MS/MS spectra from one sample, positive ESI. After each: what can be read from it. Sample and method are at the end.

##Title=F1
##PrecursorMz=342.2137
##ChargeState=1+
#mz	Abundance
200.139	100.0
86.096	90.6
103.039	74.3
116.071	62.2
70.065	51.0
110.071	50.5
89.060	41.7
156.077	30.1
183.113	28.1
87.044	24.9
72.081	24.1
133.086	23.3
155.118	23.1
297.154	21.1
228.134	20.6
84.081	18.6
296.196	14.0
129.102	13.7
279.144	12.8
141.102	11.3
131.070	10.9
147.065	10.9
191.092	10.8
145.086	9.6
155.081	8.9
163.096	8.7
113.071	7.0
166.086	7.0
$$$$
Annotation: Candidate ion formulas, none certain: C15H28N5O4+ 0.19. Low-mass fragments fit 131.070 C6H11O3+, 116.071 C5H10NO2+, 113.071 C5H9N2O+, 103.039 C4H7O3+, 89.060 C4H9O2+, 87.044 C4H7O2+, 86.096 C5H12N+, 84.081 C5H10N+, 72.081 C4H10N+, 70.065 C4H8N+. Often a marker: 89.060 (polyethylene glycol unit), 86.096 (leucine or isoleucine immonium), 84.081 (lysine or pipecolate immonium); isomers are possible. Eluted at 56 s.

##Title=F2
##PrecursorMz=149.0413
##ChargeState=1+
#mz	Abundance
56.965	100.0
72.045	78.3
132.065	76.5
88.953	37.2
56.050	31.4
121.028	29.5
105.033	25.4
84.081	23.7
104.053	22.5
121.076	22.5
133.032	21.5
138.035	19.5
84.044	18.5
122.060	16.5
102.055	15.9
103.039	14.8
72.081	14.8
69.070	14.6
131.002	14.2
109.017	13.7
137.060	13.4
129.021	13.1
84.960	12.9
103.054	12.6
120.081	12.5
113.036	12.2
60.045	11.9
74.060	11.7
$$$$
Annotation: Low-mass fragments fit 103.054 C8H7+. Eluted at 59 s.

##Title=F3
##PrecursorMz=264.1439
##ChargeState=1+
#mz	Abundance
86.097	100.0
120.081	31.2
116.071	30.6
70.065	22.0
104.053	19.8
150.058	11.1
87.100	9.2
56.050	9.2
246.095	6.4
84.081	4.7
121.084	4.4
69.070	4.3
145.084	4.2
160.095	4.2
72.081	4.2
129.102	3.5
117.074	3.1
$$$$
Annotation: Candidate ion formulas, none certain: C11H22NO6+ 0.49. Low-mass fragments fit 116.071 C5H10NO2+, 86.097 C5H12N+, 70.065 C4H8N+, 56.050 C3H6N+. Often a marker: 86.097 (leucine or isoleucine immonium), 70.065 (proline immonium); isomers are possible. Eluted at 54 s.

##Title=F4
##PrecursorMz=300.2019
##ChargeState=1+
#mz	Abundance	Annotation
89.060	100.0	C4H9O2+
133.086	51.2	C6H13O3+
283.175	31.2	C12H27O7+ (loss of NH3)
116.071	17.5
177.112	13.8
86.096	8.1
136.062	7.5
157.134	5.5
70.065	4.8
$$$$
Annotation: Likely Hexaethylene glycol, OCCOCCOCCOCCOCCOCCO or a close isomer (C12H26O7, [M+NH4]+). Class: Organooxygen compounds. Confidence 0.83. Eluted at 61 s.
Chance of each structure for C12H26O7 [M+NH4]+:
Hexaethylene glycol, OCCOCCOCCOCCOCCOCCO 0.49
other 0.51

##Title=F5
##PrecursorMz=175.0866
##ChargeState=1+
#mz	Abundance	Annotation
157.076	100.0	C10H9N2+ (loss of H2O)
118.065	76.5	C8H8N+ (loss of C2H3NO)
130.065	45.0	C9H8N+ (loss of CH3NO)
70.065	40.5	C4H8N+
175.087	37.8	precursor
158.060	36.7	C10H8NO+ (loss of NH3)
100.076	28.9
102.055	28.0
58.066	24.2
60.056	21.6
130.123	20.4
84.081	19.4
56.965	17.1
86.060	16.4	C4H8NO+ (loss of C6H3N)
74.060	15.5
116.071	15.0
84.960	14.2
56.050	14.0	C3H6N+
87.044	13.5
90.055	13.2
72.081	13.1
115.087	11.8
71.049	11.6	C4H7O+
157.108	11.6
146.996	11.0
86.096	10.8
129.102	10.5
104.053	8.6
$$$$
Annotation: C10H11N2O+; most likely C10H10N2O as [M+H]+. No structure assigned. This scan alone may not settle the call. Confidence 0.93. Eluted at 54 s.
Chance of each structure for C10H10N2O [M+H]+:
2-amino-1-(1H-indol-3-yl)ethanone, NCC(=O)c1c[nH]c2ccccc12 0.30
other 0.70

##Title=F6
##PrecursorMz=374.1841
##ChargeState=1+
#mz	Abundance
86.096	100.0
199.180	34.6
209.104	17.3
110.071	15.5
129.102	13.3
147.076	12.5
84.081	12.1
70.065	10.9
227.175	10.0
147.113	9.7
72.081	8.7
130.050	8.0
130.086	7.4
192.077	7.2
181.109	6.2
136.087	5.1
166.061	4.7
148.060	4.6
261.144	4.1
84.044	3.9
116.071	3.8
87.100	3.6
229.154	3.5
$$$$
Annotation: Low-mass fragments fit 147.113 C6H15N2O2+, 147.076 C5H11N2O3+, 130.050 C5H8NO3+, 86.096 C5H12N+, 84.081 C5H10N+, 72.081 C4H10N+, 70.065 C4H8N+. Often a marker: 86.096 (leucine or isoleucine immonium); isomers are possible. Eluted at 58 s.

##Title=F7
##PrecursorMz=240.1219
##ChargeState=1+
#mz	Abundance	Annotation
89.060	100.0	C4H9O2+
133.086	38.6	C6H13O3+
240.122	30.0	precursor
84.081	12.6	C5H10N+
134.097	12.2	C9H12N+
195.123	8.4
147.050	8.4
126.055	7.5	C6H8NO2+
222.110	7.1
72.081	6.7	C4H10N+
90.063	6.6
73.029	6.2	C3H5O2+
120.081	6.2	C8H10N+
70.065	6.2	C4H8N+
108.044	5.8	C6H6NO+
86.096	5.5	C5H12N+
71.049	5.4	C4H7O+
165.061	5.0
197.128	5.0
87.044	4.6	C4H7O2+
141.066	4.5
235.102	4.3
217.038	4.3
129.102	4.3
140.071	3.5
107.070	3.2
130.086	3.2
136.076	3.2
$$$$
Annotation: C12H18NO4+; most likely C12H17NO4 as [M+H]+. No structure assigned. Confidence 0.79. Eluted at 60 s.

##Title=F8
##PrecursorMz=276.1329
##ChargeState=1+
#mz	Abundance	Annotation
259.108	100.0	C14H15N2O3+ (loss of NH3)
159.092	99.2	C10H11N2+
120.081	95.8	C8H10N+
144.081	62.1	C10H10N+
231.113	45.9	C13H15N2O2+ (loss of CH3NO)
132.081	34.5	C9H10N+
188.071	31.3	C11H10NO2+ (loss of C3H8N2O)
86.096	29.7	C5H12N+
84.044	28.6	C4H6NO+
84.081	27.5	C5H10N+
70.065	26.2	C4H8N+
72.081	25.2	C4H10N+
170.060	25.0	C11H8NO+
130.065	24.3	C9H8N+
166.086	18.0	C9H12NO2+
129.102	15.3	C6H13N2O+
130.086	15.0	C6H12NO2+
163.028	13.0
276.136	12.7	precursor
230.140	12.1
116.071	11.8	C5H10NO2+
88.039	10.6	C3H6NO2+
186.092	10.1	C12H12NO+ (loss of C2H6N2O2)
205.097	9.8	C11H13N2O2+ (loss of C3H5NO)
132.102	9.7	C6H14NO2+
146.060	7.8	C9H8NO+
110.071	7.3	C5H8N3+
115.087	7.2	C5H11N2O+
$$$$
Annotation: Tentatively tryptophylalanine, CC(NC(=O)C(N)Cc1c[nH]c2ccccc12)C(=O)O or a related isomer (C14H17N3O3, [M+H]+). Class: Carboxylic acids and derivatives. Confidence 0.63. Eluted at 58 s.
Chance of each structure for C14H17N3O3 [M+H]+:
tryptophylalanine, CC(NC(=O)C(N)Cc1c[nH]c2ccccc12)C(=O)O 0.63
Alanyl-tryptophan, CC(N)C(=O)NC(Cc1c[nH]c2ccccc12)C(=O)O 0.04
other 0.33

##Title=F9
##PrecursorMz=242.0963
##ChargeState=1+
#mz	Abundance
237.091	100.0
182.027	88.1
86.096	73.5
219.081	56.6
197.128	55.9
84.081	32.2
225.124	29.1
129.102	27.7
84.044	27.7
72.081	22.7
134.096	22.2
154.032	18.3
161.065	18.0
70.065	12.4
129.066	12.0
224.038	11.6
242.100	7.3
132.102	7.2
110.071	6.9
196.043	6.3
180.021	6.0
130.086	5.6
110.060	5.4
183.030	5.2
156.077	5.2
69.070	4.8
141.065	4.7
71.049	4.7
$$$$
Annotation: Low-mass fragments fit 134.096 C9H12N+, 129.066 C5H9N2O2+, 110.071 C5H8N3+, 86.096 C5H12N+, 84.081 C5H10N+, 84.044 C4H6NO+, 72.081 C4H10N+, 70.065 C4H8N+. Often a marker: 86.096 (leucine or isoleucine immonium), 84.081 (lysine or pipecolate immonium), 84.044 (glutamate or glutamine fragment); isomers are possible. Eluted at 59 s.

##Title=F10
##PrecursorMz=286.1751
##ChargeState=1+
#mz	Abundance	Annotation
116.071	100.0	C5H10NO2+
70.065	48.2	C4H8N+
86.096	33.5	C5H12N+
143.118	30.9	C7H15N2O+
127.086	26.3	C6H11N2O+
173.092	20.6	C7H13N2O3+
155.081	15.6	C7H11N2O2+
72.081	15.2	C4H10N+
171.113	7.5	C8H15N2O2+
87.044	6.8	C4H7O2+
100.076	5.7	C5H10NO+
229.155	4.6	C11H21N2O3+ (loss of C2H3NO)
211.107	4.4	C10H15N2O3+ (loss of C3H9NO)
286.176	4.2	precursor
171.149	4.1	C9H19N2O+
89.060	4.0	C4H9O2+
84.081	3.8
141.102	3.6
$$$$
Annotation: Tentatively Ala-Val-Pro, CC(N)C(=O)NC(C(=O)N1CCCC1C(=O)O)C(C)C or a related isomer (C13H23N3O4, [M+H]+). Class: Carboxylic acids and derivatives. Confidence 0.52. Eluted at 54 s.
Chance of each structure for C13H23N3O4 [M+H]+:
Ala-Val-Pro, CC(N)C(=O)NC(C(=O)N1CCCC1C(=O)O)C(C)C 0.30
Val-Ala-Pro, CC(NC(=O)C(N)C(C)C)C(=O)N1CCCC1C(=O)O 0.04
CC(C)CC(N)C(=O)NCC(=O)N1CCCC1C(=O)O 0.04
other 0.62

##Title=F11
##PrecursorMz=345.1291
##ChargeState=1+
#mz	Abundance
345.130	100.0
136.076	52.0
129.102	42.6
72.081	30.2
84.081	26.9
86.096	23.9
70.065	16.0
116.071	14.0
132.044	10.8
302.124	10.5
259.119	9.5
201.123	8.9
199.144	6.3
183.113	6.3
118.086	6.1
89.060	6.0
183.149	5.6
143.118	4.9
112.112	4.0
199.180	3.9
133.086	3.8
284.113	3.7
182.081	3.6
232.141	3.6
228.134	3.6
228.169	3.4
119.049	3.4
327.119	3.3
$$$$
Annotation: Candidate ion formulas, none certain: C14H21N2O8+ 0.81. The first would be C14H20N2O8 as [M+H]+. Under C14H21N2O8+: fragments: 327.119 C14H19N2O7+, 302.124 C13H20NO7+, 284.113 C13H18NO6+, 259.119 C12H19O6+, 201.123 C9H17N2O3+, 199.144 C10H19N2O2+, 183.149 C10H19N2O+, 183.113 C9H15N2O2+, 182.081 C9H12NO3+, 143.118 C7H15N2O+, 136.076 C8H10NO+, 133.086 C6H13O3+, 132.044 C8H6NO+, 129.102 C6H13N2O+, 119.049 C8H7O+, 118.086 C5H12NO2+, 116.071 C5H10NO2+, 112.112 C7H14N+, 89.060 C4H9O2+, 86.096 C5H12N+, 84.081 C5H10N+, 72.081 C4H10N+, 70.065 C4H8N+. Mass differences fit HNCO to 302.124. Eluted at 54 s.

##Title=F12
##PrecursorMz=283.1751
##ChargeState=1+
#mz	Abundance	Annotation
89.060	100.0	C4H9O2+
133.086	39.5	C6H13O3+
86.096	6.3
70.065	6.1
177.113	5.9
84.081	5.4
72.081	5.4
123.092	5.1
170.042	4.5
120.081	3.9
239.150	3.4
107.070	3.0
$$$$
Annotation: [M+H]+ of C12H26O7; best candidate, uncertain: Hexaethylene glycol, OCCOCCOCCOCCOCCOCCO. Confidence 0.63. Eluted at 59 s.
Chance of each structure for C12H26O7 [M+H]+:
Hexaethylene glycol, OCCOCCOCCOCCOCCOCCO 0.63
other 0.37

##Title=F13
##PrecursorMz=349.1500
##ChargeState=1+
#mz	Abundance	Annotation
116.071	100.0	C5H10NO2+
349.146	90.4
246.124	68.3	C13H16N3O2+
295.165	62.5
136.076	62.3	C8H10NO+
187.086	56.3	C11H11N2O+
86.096	54.6	C5H12N+
72.081	54.5	C4H10N+
132.081	46.9	C9H10N+
84.081	43.9	C5H10N+
115.050	41.1	C4H7N2O2+
70.065	38.7	C4H8N+
188.071	37.7	C11H10NO2+
274.119	33.7	C14H16N3O3+ (loss of C2H5NO2)
159.092	31.6	C10H11N2+
207.113	29.3	C11H15N2O2+
205.099	21.0
303.086	19.8	C14H13N3O5+•
120.081	19.6	C8H10N+
129.102	19.1	C6H13N2O+
245.092	18.5	C13H13N2O3+
74.060	18.2	C3H8NO+
189.088	17.7	C7H13N2O4+
60.045	17.5	C2H6NO+
217.082	16.4	C8H13N2O5+
130.065	15.0	C9H8N+
132.102	14.5	C6H14NO2+
171.077	13.3	C7H11N2O3+
$$$$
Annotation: Ion formula probably C16H21N4O5+. Confidence 0.58. Eluted at 60 s.
Chance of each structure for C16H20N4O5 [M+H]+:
NC(CO)C(=O)NC(Cc1c[nH]c2ccccc12)C(=O)NCC(=O)O 0.21
NCC(=O)NC(CO)C(=O)NC(Cc1c[nH]c2ccccc12)C(=O)O 0.08
NC(CO)C(=O)NCC(=O)NC(Cc1c[nH]c2ccccc12)C(=O)O 0.08
NC(Cc1c[nH]c2ccccc12)C(=O)NC(CO)C(=O)NCC(=O)O 0.07
other 0.56

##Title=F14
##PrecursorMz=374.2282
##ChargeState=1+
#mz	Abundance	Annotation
86.096	100.0	C5H12N+
199.180	31.7	C11H23N2O+
110.071	15.2	C5H8N3+
209.104	15.2	C11H15NO3+•
147.076	14.9	C5H11N2O3+
84.081	13.0	C5H10N+
72.081	12.5	C4H10N+
129.102	12.2	C6H13N2O+
70.065	10.1	C4H8N+
130.050	9.9	C5H8NO3+
227.175	9.7	C12H23N2O2+
147.113	7.7	C6H15N2O2+
192.077	7.7	C9H10N3O2+
130.086	6.6	C6H12NO2+
136.087	5.9	C7H10N3+
181.109	5.7
87.100	4.6
166.061	4.2	C7H8N3O2+
148.060	4.1	C5H10NO4+
116.071	3.9
84.044	3.9
261.143	3.4
229.155	3.1
$$$$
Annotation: C17H32N3O6+; most likely C17H31N3O6 as [M+H]+. No structure assigned. Confidence 0.95. Eluted at 57 s.
Chance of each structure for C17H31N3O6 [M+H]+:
Leu-Leu-Glu, CC(C)CC(N)C(=O)NC(CC(C)C)C(=O)NC(CCC(=O)O)C(=O)O 0.11
Ile-Leu-Glu, CCC(C)C(N)C(=O)NC(CC(C)C)C(=O)NC(CCC(=O)O)C(=O)O 0.06
Ile-Ile-Glu, CCC(C)C(N)C(=O)NC(C(=O)NC(CCC(=O)O)C(=O)O)C(C)CC 0.04
other 0.79

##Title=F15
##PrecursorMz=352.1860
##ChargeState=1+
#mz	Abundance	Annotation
120.081	100.0	C8H10N+
136.076	77.0	C8H10NO+
72.081	56.9	C4H10N+
143.118	51.9	C7H15N2O+
84.081	33.7	C5H10N+
86.097	25.3	C5H12N+
166.086	23.4	C9H12NO2+
235.108	22.4	C12H15N2O3+
207.113	18.4	C11H15N2O2+
129.102	17.6	C6H13N2O+
141.066	17.4	C6H9N2O2+
219.149	16.6	C13H19N2O+
171.113	15.2	C8H15N2O2+
249.160	14.8	C14H21N2O2+
159.077	14.8	C6H11N2O3+
182.081	14.2	C9H12NO3+
70.065	14.1	C4H8N+
116.071	13.4	C5H10NO2+
352.188	12.5	precursor
177.102	9.8	C10H13N2O+
110.071	9.7	C5H8N3+
169.061	8.6	C7H9N2O3+
187.071	8.5	C7H11N2O4+
158.092	8.1	C6H12N3O2+
165.055	7.4	C9H9O3+
130.086	7.0	C6H12NO2+
84.045	7.0	C4H6NO+
121.084	6.8
$$$$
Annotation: Tentatively Val-Ala-Tyr, CC(NC(=O)C(N)C(C)C)C(=O)NC(Cc1ccc(O)cc1)C(=O)O or a related isomer (C17H25N3O5, [M+H]+). Confidence 0.52. Eluted at 61 s.
Chance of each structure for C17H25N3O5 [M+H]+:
Val-Ala-Tyr, CC(NC(=O)C(N)C(C)C)C(=O)NC(Cc1ccc(O)cc1)C(=O)O 0.36
Ala-Val-Tyr, CC(N)C(=O)NC(C(=O)NC(Cc1ccc(O)cc1)C(=O)O)C(C)C 0.03
other 0.61

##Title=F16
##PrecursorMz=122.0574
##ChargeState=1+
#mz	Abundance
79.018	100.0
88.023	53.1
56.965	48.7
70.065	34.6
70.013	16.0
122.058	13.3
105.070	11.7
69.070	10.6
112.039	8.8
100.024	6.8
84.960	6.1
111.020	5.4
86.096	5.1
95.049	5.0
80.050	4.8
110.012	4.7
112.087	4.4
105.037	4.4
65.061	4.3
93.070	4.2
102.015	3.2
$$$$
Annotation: Low-mass fragments fit 70.065 C4H8N+, 69.070 C5H9+. Often a marker: 70.065 (proline immonium); isomers are possible. Eluted at 55 s.

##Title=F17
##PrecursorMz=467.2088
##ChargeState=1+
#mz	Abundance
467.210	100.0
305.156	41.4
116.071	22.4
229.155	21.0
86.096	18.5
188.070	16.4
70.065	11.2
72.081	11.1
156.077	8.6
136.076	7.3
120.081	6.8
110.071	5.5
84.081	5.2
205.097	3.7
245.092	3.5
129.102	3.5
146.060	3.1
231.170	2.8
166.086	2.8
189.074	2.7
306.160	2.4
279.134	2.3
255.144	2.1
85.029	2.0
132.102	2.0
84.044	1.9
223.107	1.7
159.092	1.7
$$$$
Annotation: Mass differences fit C6H10O5 to 305.156. Low-mass fragments fit 136.076 C8H10NO+, 120.081 C8H10N+, 116.071 C5H10NO2+, 86.096 C5H12N+, 84.081 C5H10N+, 72.081 C4H10N+, 70.065 C4H8N+. Often a marker: 136.076 (tyrosine immonium), 120.081 (phenylalanine immonium), 86.096 (leucine or isoleucine immonium); isomers are possible. Eluted at 55 s.

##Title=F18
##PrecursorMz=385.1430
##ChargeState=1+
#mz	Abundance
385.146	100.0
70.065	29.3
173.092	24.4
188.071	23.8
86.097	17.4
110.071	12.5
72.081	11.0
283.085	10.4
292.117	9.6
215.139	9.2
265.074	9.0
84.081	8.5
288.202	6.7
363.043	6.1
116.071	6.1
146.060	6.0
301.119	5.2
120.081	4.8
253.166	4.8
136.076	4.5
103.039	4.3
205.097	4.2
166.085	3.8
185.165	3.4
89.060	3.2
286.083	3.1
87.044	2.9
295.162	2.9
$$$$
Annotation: Low-mass fragments fit 120.081 C8H10N+, 116.071 C5H10NO2+, 103.039 C4H7O3+, 89.060 C4H9O2+, 87.044 C4H7O2+, 86.097 C5H12N+, 84.081 C5H10N+, 72.081 C4H10N+, 70.065 C4H8N+. Often a marker: 120.081 (phenylalanine immonium), 86.097 (leucine or isoleucine immonium), 84.081 (lysine or pipecolate immonium); isomers are possible. Eluted at 60 s.

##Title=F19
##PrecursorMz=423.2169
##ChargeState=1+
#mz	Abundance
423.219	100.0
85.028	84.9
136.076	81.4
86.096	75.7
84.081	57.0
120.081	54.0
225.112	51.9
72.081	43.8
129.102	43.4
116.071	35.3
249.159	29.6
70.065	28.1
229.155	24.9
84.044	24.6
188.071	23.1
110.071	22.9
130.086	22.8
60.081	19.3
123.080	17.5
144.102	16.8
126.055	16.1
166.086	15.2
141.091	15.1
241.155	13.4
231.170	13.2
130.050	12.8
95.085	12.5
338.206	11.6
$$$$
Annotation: Low-mass fragments fit 141.091 C8H13O2+, 130.050 C5H8NO3+, 126.055 C6H8NO2+, 120.081 C8H10N+, 116.071 C5H10NO2+, 95.085 C7H11+, 86.096 C5H12N+, 85.028 C4H5O2+, 84.081 C5H10N+, 84.044 C4H6NO+, 72.081 C4H10N+, 70.065 C4H8N+, 60.081 C3H10N+. Often a marker: 120.081 (phenylalanine immonium), 86.096 (leucine or isoleucine immonium), 85.028 (the acylcarnitine marker); isomers are possible. Eluted at 58 s.

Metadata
Species: Homo sapiens
Mass spectrometer: Q Exactive
Study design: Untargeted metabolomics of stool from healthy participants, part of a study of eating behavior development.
Method: C18 RP-UHPLC, Q Exactive, positive mode
Clinical group: healthy
Material: stool
Extract: ethanol-water (9:1)
Study: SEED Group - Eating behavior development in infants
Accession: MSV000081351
